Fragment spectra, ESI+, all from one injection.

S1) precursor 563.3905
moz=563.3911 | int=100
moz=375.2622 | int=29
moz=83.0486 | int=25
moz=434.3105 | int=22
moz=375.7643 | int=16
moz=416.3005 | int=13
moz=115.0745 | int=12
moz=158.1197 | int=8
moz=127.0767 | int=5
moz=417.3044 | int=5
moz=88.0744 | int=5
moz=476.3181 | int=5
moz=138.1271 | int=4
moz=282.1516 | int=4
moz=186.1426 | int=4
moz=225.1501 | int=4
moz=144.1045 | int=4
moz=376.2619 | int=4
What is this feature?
Formula: undetermined. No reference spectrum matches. Retention 2.8 min.

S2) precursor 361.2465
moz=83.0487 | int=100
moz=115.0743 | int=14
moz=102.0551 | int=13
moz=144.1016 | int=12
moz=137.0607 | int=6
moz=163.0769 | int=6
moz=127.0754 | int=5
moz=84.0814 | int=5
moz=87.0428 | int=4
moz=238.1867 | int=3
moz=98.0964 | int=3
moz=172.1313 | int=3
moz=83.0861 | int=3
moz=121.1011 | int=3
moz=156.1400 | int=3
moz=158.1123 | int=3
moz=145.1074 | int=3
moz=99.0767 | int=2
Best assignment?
Fragments with one fitting formula: 137.0607 C8H9O2+, 127.0754 C7H11O2+, 102.0551 C4H8NO2+, 84.0814 C5H10N+. Formula: undetermined. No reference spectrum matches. Retention 2.9 min.

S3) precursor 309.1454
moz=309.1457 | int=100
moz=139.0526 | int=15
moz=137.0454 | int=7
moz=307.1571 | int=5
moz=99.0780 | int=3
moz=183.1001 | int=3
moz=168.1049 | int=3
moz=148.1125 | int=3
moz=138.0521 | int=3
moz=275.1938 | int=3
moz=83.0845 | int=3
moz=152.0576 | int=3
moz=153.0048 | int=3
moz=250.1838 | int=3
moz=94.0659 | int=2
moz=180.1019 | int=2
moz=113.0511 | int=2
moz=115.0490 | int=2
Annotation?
Losses from the precursor: C5H7NO3 to 180.1019. Fragments with one fitting formula: 148.1125 C10H14N+, 94.0659 C6H8N+. Formula: undetermined. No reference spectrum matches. Retention 2.9 min.

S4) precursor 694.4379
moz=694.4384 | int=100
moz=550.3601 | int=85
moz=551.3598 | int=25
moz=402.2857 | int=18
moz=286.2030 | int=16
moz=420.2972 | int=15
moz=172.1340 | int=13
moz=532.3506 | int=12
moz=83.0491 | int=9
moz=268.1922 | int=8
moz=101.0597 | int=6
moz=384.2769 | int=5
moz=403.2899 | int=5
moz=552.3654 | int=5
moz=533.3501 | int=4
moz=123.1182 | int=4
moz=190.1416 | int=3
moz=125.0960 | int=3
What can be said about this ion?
Formula candidates: C34H64NO13+ (score 0.85, explains 84%). If right, neutral C34H63NO13, [M+H]+. Under C34H64NO13+: fragments: 551.3598 C31H51O8+, 550.3601 C27H52NO10+, 533.3501 C31H49O7+, 532.3506 C27H50NO9+, 420.2972 C21H42NO7+, 402.2857 C21H40NO6+, 384.2769 C21H38NO5+, 286.2030 C15H28NO4+, 268.1922 C15H26NO3+, 172.1340 C9H18NO2+, 125.0960 C8H13O+, 101.0597 C5H9O2+, 83.0491 C5H7O+. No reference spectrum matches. Retention 2.9 min.

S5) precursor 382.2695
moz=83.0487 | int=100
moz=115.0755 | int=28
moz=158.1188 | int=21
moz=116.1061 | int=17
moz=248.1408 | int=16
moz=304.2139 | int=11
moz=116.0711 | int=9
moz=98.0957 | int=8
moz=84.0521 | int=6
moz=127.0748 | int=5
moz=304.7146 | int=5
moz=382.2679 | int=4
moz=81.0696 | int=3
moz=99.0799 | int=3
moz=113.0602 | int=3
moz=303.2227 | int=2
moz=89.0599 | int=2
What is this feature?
Fragments with one fitting formula: 116.0711 C5H10NO2+, 115.0755 C6H11O2+. Formula: undetermined. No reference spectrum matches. Retention 3.0 min.

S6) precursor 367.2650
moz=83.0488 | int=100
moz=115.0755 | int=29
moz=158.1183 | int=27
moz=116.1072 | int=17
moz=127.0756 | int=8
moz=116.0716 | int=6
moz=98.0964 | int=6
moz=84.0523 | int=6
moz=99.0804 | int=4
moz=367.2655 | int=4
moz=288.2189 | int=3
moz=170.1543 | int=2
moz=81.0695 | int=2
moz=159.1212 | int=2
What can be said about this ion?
Fragments with one fitting formula: 158.1183 C8H16NO2+, 127.0756 C7H11O2+, 116.1072 C6H14NO+, 116.0716 C5H10NO2+, 115.0755 C6H11O2+, 98.0964 C6H12N+. Formula: undetermined. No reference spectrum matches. Retention 3.0 min.

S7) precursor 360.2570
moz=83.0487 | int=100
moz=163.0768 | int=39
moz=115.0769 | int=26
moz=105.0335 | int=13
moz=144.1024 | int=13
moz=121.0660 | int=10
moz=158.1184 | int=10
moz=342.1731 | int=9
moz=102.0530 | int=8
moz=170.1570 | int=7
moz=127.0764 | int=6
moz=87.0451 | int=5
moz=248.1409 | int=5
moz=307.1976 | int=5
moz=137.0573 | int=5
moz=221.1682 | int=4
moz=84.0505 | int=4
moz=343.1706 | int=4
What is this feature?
Fragments with one fitting formula: 158.1184 C8H16NO2+, 144.1024 C7H14NO2+. Formula: undetermined. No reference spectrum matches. Retention 3.0 min.

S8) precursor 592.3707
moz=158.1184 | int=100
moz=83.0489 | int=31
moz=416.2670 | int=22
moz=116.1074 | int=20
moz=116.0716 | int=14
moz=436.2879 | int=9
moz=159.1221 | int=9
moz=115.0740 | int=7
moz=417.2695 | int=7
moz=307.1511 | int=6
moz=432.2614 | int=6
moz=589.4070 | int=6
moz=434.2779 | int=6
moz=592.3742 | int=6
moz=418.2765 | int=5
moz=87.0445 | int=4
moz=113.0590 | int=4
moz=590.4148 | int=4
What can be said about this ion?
Fragments with one fitting formula: 158.1184 C8H16NO2+, 116.1074 C6H14NO+. Formula: undetermined. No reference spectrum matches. Retention 3.0 min.

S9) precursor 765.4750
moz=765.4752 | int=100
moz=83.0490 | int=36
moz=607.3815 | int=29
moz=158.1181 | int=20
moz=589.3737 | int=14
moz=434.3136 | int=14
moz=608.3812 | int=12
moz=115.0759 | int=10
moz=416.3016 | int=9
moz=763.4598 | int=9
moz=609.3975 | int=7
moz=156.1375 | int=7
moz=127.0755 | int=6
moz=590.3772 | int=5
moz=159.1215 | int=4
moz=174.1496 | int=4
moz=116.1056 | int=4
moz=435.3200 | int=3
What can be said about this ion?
Fragments with one fitting formula: 174.1496 C9H20NO2+, 158.1181 C8H16NO2+, 127.0755 C7H11O2+, 115.0759 C6H11O2+. Formula: undetermined. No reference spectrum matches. Retention 3.0 min.

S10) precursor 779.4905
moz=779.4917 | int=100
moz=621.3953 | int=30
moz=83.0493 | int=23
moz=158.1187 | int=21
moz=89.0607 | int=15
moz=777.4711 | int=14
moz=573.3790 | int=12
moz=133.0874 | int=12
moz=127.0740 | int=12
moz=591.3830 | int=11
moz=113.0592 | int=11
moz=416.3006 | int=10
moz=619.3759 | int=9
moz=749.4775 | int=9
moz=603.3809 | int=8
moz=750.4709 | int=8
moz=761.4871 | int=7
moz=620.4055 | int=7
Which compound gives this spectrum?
Losses from the precursor: CH2O to 749.4775. Fragments with one fitting formula: 83.0493 C5H7O+. Formula: undetermined. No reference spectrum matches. Retention 3.2 min.

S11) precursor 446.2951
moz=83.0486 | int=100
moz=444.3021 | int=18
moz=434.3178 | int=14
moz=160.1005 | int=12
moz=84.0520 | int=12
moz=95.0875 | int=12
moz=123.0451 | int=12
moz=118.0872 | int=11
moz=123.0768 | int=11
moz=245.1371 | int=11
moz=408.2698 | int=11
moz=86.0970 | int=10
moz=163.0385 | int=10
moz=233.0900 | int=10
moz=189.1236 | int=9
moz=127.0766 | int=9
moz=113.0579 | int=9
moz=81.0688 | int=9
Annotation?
Fragments with one fitting formula: 118.0872 C5H12NO2+, 86.0970 C5H12N+. Formula: undetermined. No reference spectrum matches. Retention 3.3 min.

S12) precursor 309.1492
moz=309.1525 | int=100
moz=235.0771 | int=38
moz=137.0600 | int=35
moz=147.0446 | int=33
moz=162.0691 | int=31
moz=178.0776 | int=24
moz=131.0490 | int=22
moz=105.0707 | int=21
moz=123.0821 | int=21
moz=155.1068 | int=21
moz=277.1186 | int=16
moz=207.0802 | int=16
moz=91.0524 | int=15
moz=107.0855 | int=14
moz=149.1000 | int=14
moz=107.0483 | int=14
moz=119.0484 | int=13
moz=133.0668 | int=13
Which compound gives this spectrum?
Fragments with one fitting formula: 155.1068 C9H15O2+, 107.0855 C8H11+, 105.0707 C8H9+. Formula: undetermined. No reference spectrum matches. Retention 3.3 min.

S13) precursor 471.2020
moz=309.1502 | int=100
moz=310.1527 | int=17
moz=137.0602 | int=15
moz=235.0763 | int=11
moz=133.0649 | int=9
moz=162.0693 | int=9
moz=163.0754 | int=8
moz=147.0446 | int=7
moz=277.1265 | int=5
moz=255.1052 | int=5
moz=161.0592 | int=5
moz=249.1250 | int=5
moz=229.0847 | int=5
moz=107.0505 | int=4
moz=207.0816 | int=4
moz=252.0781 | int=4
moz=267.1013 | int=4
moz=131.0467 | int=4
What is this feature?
Tentative composition C26H31O8+. Retention 3.3 min.
Fragment ions: m/z 133.0649 C9H9O+ | m/z 137.0602 C8H9O2+ | m/z 147.0446 C9H7O2+ | m/z 161.0592 C10H9O2+ | m/z 163.0754 C10H11O2+ | m/z 207.0816 C15H11O+ | m/z 235.0763 C16H11O2+ | m/z 267.1013 C17H15O3+ | m/z 309.1502 C20H21O3+ (C6H10O5 lost)

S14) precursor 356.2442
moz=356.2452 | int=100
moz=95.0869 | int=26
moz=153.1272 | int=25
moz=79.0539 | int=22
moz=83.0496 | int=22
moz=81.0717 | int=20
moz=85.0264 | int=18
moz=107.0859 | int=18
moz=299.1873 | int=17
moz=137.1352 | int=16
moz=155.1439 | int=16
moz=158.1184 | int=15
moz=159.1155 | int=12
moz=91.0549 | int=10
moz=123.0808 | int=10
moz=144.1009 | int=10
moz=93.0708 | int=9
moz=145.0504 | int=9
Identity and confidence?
Tentative composition C19H34NO5+. Retention 3.4 min.

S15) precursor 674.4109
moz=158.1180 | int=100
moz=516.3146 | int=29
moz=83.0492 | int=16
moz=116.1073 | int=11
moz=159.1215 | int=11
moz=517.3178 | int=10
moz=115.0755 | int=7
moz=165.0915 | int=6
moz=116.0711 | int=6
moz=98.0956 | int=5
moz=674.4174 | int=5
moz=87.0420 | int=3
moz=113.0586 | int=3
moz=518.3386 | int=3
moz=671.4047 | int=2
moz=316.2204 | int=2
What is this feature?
C34H60NO12+; most likely C34H59NO12 as [M+H]+. No structure assigned. Class: Organooxygen compounds. Retention 3.4 min.
Fragment ions: m/z 83.0492 C5H7O+ | m/z 115.0755 C6H11O2+ | m/z 116.0711 C5H10NO2+ | m/z 116.1073 C6H14NO+ | m/z 158.1180 C8H16NO2+ | m/z 165.0915 C10H13O2+ | m/z 674.4174 precursor

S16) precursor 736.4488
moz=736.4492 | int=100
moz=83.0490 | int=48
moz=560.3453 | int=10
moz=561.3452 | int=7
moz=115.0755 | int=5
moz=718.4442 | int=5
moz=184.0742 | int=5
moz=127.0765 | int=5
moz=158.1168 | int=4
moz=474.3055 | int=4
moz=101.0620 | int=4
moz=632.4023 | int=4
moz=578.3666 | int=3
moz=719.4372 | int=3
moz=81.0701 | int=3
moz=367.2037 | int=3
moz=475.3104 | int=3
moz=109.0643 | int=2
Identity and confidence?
Tentative composition C36H66NO14+. Retention 3.4 min.
Fragment ions: m/z 81.0701 C6H9+ | m/z 83.0490 C5H7O+ | m/z 109.0643 C7H9O+ | m/z 115.0755 C6H11O2+ | m/z 127.0765 C7H11O2+ | m/z 474.3055 C24H44NO8+ | m/z 560.3453 C28H50NO10+ (C8H16O4 lost) | m/z 632.4023 C32H58NO11+ (C4H8O3 lost) | m/z 736.4492 precursor

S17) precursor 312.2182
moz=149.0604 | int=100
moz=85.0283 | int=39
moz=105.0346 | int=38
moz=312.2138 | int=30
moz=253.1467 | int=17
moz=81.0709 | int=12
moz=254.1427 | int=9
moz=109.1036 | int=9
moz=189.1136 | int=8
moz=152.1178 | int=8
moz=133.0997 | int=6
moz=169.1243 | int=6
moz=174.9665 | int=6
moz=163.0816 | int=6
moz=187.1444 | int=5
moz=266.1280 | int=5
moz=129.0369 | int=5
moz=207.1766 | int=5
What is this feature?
Tentative composition C17H30NO4+. Retention 3.4 min.
Fragment ions: m/z 81.0709 C6H9+ | m/z 85.0283 C4H5O2+ | m/z 105.0346 C7H5O+ | m/z 149.0604 C9H9O2+ (C8H21NO2 lost) | m/z 312.2138 precursor

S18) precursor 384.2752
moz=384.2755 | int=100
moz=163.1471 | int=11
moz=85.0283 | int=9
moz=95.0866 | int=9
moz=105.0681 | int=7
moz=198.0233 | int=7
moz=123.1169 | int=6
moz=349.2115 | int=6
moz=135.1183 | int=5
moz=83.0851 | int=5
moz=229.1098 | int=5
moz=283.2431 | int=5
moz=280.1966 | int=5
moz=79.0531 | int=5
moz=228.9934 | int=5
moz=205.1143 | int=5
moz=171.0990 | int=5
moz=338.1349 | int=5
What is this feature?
Tentative composition C21H38NO5+. Retention 3.7 min.

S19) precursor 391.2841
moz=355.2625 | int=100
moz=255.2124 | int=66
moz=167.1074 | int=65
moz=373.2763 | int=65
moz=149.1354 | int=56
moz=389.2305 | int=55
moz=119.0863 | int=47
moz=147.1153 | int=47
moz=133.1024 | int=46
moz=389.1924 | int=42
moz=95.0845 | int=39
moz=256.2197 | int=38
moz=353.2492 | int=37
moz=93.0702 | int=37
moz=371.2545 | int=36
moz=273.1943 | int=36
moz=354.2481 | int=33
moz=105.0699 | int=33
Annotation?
Tentative composition C24H39O4+. Retention 3.7 min.

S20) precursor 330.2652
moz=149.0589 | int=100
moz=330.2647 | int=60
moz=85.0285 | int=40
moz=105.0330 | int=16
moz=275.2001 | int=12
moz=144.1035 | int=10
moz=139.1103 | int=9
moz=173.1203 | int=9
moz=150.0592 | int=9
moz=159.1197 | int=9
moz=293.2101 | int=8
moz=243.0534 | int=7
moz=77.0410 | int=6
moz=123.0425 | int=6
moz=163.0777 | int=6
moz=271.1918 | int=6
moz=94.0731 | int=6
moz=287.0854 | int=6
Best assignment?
Tentative composition C18H36NO4+. Retention 3.8 min.

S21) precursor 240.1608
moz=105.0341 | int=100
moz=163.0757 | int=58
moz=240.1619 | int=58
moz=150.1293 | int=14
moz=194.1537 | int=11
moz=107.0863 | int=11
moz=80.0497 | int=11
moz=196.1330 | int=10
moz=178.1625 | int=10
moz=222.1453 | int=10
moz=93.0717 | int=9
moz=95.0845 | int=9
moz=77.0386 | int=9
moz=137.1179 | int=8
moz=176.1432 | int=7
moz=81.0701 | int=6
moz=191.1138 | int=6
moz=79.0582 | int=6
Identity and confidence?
Formula candidates: C13H22NO3+ (score 0.77, explains 56%). If right, neutral C13H21NO3, [M+H]+. Under C13H22NO3+: peaks explained: 196.1330 C11H18NO2+, 194.1537 C12H20NO+, 176.1432 C12H18N+, 163.0757 C10H11O2+, 107.0863 C8H11+, 105.0341 C7H5O+, 81.0701 C6H9+, 80.0497 C5H6N+, 77.0386 C6H5+. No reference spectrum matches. Retention 3.8 min.

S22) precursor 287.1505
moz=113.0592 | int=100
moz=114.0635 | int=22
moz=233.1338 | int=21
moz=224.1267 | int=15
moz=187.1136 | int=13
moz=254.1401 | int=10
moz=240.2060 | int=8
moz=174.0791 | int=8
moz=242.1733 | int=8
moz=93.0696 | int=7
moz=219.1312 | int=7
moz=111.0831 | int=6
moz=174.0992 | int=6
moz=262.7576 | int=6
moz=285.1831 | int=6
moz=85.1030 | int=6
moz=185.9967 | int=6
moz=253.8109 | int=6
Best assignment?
Fragments with one fitting formula: 93.0696 C7H9+. Formula candidates: C15H19N4O2+ (score 0.31, explains 29%); C14H23O6+ (score 0.12, explains 25%). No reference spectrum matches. Retention 4.0 min.

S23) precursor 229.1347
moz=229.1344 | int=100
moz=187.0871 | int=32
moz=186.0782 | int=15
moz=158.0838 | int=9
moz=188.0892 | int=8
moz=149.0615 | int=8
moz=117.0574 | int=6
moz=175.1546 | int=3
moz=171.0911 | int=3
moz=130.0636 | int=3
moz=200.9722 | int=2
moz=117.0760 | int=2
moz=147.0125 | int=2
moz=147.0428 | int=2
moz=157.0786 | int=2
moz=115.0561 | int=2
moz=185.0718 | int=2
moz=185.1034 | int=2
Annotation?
C14H17N2O+; most likely C14H16N2O as [M+H]+. No structure assigned. Retention 4.1 min.
Fragment ions: m/z 117.0574 C8H7N+• | m/z 158.0838 C10H10N2+• | m/z 171.0911 C11H11N2+ (C3H6O lost) | m/z 185.0718 C11H9N2O+ (C3H8 lost) | m/z 186.0782 C11H10N2O+• | m/z 187.0871 C11H11N2O+ (C3H6 lost) | m/z 229.1344 precursor

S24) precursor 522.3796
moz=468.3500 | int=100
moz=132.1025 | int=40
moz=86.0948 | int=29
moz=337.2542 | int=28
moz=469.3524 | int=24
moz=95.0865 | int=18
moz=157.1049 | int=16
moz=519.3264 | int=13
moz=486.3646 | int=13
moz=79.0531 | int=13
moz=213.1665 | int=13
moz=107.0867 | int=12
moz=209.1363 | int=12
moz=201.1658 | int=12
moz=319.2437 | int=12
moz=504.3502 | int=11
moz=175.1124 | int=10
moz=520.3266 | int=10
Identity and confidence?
C30H52NO6+; most likely C30H51NO6 as [M+H]+. No structure assigned. Retention 4.2 min.

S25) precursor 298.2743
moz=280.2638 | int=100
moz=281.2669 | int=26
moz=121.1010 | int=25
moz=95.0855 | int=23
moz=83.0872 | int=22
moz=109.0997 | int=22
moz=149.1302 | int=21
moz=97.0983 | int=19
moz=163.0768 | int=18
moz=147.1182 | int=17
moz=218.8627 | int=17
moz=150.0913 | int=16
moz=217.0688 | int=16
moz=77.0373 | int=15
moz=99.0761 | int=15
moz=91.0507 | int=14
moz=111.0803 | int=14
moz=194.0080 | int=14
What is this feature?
The ion is C18H36NO2+. Some main peaks are unassigned, so the spectrum may be mixed. Retention 4.3 min.

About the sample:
Organism: Homo sapiens
Acquired on: maXis
Preparation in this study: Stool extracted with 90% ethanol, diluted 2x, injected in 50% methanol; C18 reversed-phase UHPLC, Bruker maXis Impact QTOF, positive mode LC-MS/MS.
Sample metadata: cesarean delivery: No; treatment: antibiotic use: <1 week; material: stool; clinical group: rotavirus vaccine non-responder; extract: 90% ethanol
Study: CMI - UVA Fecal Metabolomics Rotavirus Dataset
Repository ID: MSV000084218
